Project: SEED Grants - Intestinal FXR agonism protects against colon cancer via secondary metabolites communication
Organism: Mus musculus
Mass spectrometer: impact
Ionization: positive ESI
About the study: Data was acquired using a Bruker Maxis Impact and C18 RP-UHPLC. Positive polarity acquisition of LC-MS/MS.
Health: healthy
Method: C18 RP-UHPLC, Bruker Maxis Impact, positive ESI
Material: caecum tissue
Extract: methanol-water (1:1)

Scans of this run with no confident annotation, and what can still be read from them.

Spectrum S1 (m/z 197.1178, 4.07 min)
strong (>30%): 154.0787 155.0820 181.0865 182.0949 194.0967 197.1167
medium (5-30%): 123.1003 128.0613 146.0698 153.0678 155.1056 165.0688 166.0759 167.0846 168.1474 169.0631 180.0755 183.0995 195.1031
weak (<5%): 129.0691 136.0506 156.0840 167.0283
Losses from the precursor: CH5N to 166.0759. Low-mass fragments fit 129.0691 C10H9+.

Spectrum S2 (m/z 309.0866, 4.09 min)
strong (>30%): 206.0856 263.0807 [C16H11N2O2+ loss of CH2O2]
medium (5-30%): 180.0774 205.0749 [C14H9N2+] 207.0896 217.0755 [C15H9N2+ loss of C2H4O4] 235.0874 236.0813 264.0834
weak (<5%): 110.0731 126.0369 167.1015 183.0563 183.1016 191.0733 192.0659 193.0709 196.1116 197.1171 198.0514 204.0627 208.0733 210.0902 213.0706 214.1681 221.0682 227.0888 232.0618 233.0682 234.0772 247.0844 265.0924 281.0920 [C16H13N2O3+ loss of CO] 282.0986 291.0695 309.0881 [C17H13N2O4+ precursor]
[M+H]+ of C17H12N2O4, probably Flazin, O=C(O)c1cc2c([nH]c3ccccc32)c(-c2ccc(CO)o2)n1. Likely class: Harmala alkaloids. Estimated probability 0.80.
Chance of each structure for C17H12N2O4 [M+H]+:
  Flazin, O=C(O)c1cc2c([nH]c3ccccc32)c(-c2ccc(CO)o2)n1 0.80
  none of these 0.20

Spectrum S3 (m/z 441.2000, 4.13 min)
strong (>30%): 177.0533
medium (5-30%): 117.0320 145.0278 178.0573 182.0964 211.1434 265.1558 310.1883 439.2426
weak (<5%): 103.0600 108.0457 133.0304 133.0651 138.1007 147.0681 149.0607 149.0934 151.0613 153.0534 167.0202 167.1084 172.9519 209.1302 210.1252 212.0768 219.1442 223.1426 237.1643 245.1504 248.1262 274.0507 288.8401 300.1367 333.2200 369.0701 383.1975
Composition C24H29N2O6+; not identified further. A better scan would help confirm this.

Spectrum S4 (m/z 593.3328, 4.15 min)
strong (>30%): 343.1650 [C19H23N2O4+] 344.1721 [C19H24N2O4+•] 593.3326 [C33H45N4O6+ precursor]
medium (5-30%): 345.1750 468.2484 [C26H34N3O5+] 469.2550 [C26H35N3O5+•]
weak (<5%): 271.1436 285.1590 301.1542 346.1798 466.2339 467.2410 470.2590 591.3169
Ion C33H45N4O6+, likely [M+H]+ of C33H44N4O6; structure open. Likely class: Tetrapyrroles and derivatives. Estimated probability 0.88.
Chance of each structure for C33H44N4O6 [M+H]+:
  CCC1=C(C)C(=O)NC1CC1=NC(=Cc2[nH]c(CC3NC(=O)C(CC)C3C)c(C)c2CCC(=O)O)C(CCC(=O)O)=C1C (in silico) 0.12
  CCC=C(C)C(Cc1[nH]c(C=C2N=C(CC3NC(=O)C(C)=C3CC)C(C)=C2CCC(=O)O)c(CCC(=O)O)c1C)NC=O 0.04
  none of these 0.84

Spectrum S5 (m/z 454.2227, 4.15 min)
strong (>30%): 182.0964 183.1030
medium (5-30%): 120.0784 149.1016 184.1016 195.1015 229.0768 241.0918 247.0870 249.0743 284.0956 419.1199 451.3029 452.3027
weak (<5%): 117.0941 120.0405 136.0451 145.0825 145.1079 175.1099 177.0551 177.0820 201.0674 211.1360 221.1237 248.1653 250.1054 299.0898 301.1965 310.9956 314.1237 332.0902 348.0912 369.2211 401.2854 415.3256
Tentative composition C26H32NO6+.

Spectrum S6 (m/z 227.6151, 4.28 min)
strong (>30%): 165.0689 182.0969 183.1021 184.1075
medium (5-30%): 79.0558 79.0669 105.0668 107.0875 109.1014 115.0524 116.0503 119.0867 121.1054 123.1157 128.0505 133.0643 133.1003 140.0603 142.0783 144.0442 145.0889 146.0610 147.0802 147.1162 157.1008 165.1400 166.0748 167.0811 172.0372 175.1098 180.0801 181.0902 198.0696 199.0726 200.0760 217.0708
Unknown.

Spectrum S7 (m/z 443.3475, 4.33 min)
strong (>30%): 243.2066 [C13H27N2O2+]
medium (5-30%): 84.0818 114.1258 130.0871 182.0947 182.1906 [C12H24N+] 183.1028 198.1838 211.1462 226.1805 [C13H24NO2+] 244.2069 333.2198 334.2285
weak (<5%): 121.0643 128.1423 133.0985 137.0551 [C3H9N2O4+] 165.1306 171.1148 174.1372 180.1737 187.1504 191.1108 196.1120 197.1178 [C11H17O3+] 199.1934 309.1194 351.2307 352.2330 353.2490 369.2411 370.2426 371.2492 372.2611 387.2569 443.3452 [C24H47N2O5+ precursor]
Tentative composition C24H47N2O5+. Estimated probability 0.54.

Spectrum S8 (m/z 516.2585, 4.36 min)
strong (>30%): 210.1278 [C15H16N+] 211.0963 [C11H15O4+] 211.1332 [C12H19O3+] 226.1228 [C15H16NO+] 227.1283 [C12H19O4+]
medium (5-30%): 182.0989 183.1038 196.1115 [C14H14N+] 197.1176 [C11H17O3+] 210.0916 [C14H12NO+] 212.1021 212.1360 228.1344 516.2615 [C28H38NO8+ precursor]
weak (<5%): 110.0733 120.0782 147.1128 156.0786 165.0659 177.0748 184.0876 195.1031 198.1205 205.1151 208.1116 209.1178 213.1413 227.0896 228.1011 293.2107 331.0778 332.0812 358.0948 371.1155 497.2762 501.2310
Tentative composition C28H38NO8+. A better scan would help confirm this. Estimated probability 0.70.
